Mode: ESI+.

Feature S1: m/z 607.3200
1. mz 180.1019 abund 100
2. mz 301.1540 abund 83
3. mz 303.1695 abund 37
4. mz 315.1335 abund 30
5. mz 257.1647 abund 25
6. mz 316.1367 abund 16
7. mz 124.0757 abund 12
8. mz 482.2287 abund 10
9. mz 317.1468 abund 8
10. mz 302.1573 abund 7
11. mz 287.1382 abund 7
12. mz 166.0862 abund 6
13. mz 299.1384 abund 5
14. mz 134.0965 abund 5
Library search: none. Formula candidates: C31H47N2O10+, score 0.33. RT 3.3 min.

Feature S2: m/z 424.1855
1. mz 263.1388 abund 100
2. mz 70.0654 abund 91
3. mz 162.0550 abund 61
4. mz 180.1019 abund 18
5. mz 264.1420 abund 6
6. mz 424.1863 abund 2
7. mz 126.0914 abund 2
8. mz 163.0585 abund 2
Likely formula C23H25N3O5 ([M+H]+, ion C23H26N3O5+). Class: Carboxylic acids and derivatives. Confidence 0.85. RT 3.3 min.

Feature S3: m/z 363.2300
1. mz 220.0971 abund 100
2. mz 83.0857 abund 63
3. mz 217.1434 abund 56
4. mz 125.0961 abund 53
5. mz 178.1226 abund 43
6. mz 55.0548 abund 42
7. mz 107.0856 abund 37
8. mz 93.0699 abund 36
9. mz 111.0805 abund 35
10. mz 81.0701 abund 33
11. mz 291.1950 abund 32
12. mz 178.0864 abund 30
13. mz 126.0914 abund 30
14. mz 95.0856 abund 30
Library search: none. No formula scored well. By mass alone: 107.0856 C8H11+, 83.0857 C6H11+, 55.0548 C4H7+. RT 3.4 min.

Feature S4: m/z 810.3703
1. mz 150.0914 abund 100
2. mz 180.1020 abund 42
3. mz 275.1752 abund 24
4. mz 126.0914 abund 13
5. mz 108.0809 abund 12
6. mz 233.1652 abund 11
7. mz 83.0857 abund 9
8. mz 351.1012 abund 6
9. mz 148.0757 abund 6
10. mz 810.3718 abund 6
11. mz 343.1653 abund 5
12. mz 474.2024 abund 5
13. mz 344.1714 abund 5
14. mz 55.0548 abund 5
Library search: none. No formula scored well. By mass alone: 108.0809 C7H10N+, 83.0857 C6H11+. RT 3.4 min.

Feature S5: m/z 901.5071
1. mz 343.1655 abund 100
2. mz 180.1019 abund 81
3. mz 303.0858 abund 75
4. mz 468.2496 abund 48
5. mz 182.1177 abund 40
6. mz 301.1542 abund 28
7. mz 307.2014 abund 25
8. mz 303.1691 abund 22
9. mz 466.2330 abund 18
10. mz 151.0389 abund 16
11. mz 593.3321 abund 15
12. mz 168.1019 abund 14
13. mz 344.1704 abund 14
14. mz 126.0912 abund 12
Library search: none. No formula scored well. RT 3.5 min.

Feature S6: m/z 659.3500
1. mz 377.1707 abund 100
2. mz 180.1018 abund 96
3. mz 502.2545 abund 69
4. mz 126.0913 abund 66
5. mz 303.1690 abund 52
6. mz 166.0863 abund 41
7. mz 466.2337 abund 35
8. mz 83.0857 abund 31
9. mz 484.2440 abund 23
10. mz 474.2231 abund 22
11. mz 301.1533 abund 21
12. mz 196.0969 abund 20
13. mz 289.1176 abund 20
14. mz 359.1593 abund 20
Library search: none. No formula scored well. By mass alone: 83.0857 C6H11+. RT 3.6 min.

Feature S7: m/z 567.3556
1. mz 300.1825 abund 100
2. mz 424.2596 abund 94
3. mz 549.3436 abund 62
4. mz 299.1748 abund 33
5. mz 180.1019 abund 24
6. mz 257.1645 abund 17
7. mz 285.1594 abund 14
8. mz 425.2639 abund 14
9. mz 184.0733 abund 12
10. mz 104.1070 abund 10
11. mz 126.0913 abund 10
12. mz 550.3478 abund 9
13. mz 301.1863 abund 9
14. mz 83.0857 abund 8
Likely formula C32H46N4O5 ([M+H]+, ion C32H47N4O5+). Confidence 0.71. RT 3.6 min.

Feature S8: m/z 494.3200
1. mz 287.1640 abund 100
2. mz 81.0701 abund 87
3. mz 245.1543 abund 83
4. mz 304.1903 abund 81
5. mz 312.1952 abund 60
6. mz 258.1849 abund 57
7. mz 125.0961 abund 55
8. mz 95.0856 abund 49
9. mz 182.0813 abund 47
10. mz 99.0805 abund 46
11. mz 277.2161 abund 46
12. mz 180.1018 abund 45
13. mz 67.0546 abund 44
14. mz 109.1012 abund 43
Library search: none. No formula scored well. By mass alone: 95.0856 C7H11+, 81.0701 C6H9+, 67.0546 C5H7+. RT 3.6 min.

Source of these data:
Sample origin: Homo sapiens
Instrument: Q Exactive
Run details: method: C18 positive ESI, Q Exactive; extract: ethanol-water (9:1); clinical group: healthy; material: feces
Study: Amerindians UrbanizationGradient
MassIVE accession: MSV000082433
